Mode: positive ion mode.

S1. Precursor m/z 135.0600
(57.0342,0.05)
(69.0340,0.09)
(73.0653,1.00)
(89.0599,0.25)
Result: Small ions: 73.0653 C4H9O+, 57.0342 C3H5O+. Retention 14.0 min.

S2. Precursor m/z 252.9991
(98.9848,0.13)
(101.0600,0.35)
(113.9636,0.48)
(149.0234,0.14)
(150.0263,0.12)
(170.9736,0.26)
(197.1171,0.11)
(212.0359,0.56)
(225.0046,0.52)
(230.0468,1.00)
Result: Neutral losses: CO to 225.0046. Retention 14.8 min.

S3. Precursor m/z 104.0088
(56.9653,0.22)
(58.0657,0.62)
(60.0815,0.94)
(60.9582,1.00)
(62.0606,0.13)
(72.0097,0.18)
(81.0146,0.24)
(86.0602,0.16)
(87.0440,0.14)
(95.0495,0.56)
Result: Not annotated. Retention 14.2 min.

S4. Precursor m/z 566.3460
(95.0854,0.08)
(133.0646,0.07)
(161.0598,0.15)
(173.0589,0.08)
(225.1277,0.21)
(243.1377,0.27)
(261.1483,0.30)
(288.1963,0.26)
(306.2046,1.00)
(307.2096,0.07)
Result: Tentative formulas, best first: C34H48NO6+ 0.67. If C34H48NO6+: main product ions: 288.1963 C18H26NO2+, 261.1483 C16H21O3+, 243.1377 C16H19O2+, 225.1277 C16H17O+, 173.0589 C11H9O2+, 161.0598 C10H9O2+, 133.0646 C9H9O+, 95.0854 C7H11+. Retention 12.3 min.

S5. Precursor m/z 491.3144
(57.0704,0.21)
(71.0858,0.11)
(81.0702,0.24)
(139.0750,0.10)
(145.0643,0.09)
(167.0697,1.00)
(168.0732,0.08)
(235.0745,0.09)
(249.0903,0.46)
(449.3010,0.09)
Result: Tentative formulas, best first: C32H43O4+ 0.63. If C32H43O4+: fragments: 249.0903 C17H13O2+, 235.0745 C16H11O2+, 167.0697 C9H11O3+, 145.0643 C10H9O+, 139.0750 C8H11O2+, 81.0702 C6H9+, 71.0858 C5H11+, 57.0704 C4H9+. Retention 12.0 min.

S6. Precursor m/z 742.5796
(259.2412,0.05) "C19H31+"
(276.2679,1.00) "C19H34N+"
(277.2722,0.13)
(286.2738,0.13) "C17H36NO2+"
Result: Probably HexCer 36:2;O3, C42H79NO9, as [M+H]+. (p = 0.89). Retention 11.7 min.

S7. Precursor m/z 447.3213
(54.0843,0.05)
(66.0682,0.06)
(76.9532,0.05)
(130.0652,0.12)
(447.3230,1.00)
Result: The ion is C29H44NaO2+. This ion alone may not settle the call. Retention 12.5 min.

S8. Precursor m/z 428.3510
(69.0704,0.29) "C5H9+"
(83.0860,0.14) "C6H11+"
(135.0803,0.15) "C9H11O+"
(191.1063,0.21) "C12H15O2+"
(229.1578,0.14) "C16H21O+"
(269.1897,0.17) "C19H25O+"
(353.2819,1.00)
(354.2856,0.18)
(411.3250,1.00) "C28H43O2+ loss of NH3"
(412.3284,0.27)
Result: C28H46NO2+; most likely C28H42O2 as [M+NH4]+. No structure assigned. (p = 0.97). Retention 12.2 min.
Structure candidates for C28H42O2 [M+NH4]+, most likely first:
CC(C)C(C)C=CC(C)C1CCC2C3=C(CCC21C)C1(C)CCC(O)CC1=CC3=O 0.11
CC(C)C(C)C=CC(C)C1CC(=O)C2=C3CCC4CC(=O)CCC4(C)C3CCC21C 0.04
not listed 0.85

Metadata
Organisms in the study include: Bacteria, Fungi
Mass spectrometer: Q Exactive Plus
Preparation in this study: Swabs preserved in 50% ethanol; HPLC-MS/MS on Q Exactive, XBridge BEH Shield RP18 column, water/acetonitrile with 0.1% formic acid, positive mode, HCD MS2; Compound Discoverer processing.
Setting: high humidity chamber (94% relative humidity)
Material: building material coupon swab
Project: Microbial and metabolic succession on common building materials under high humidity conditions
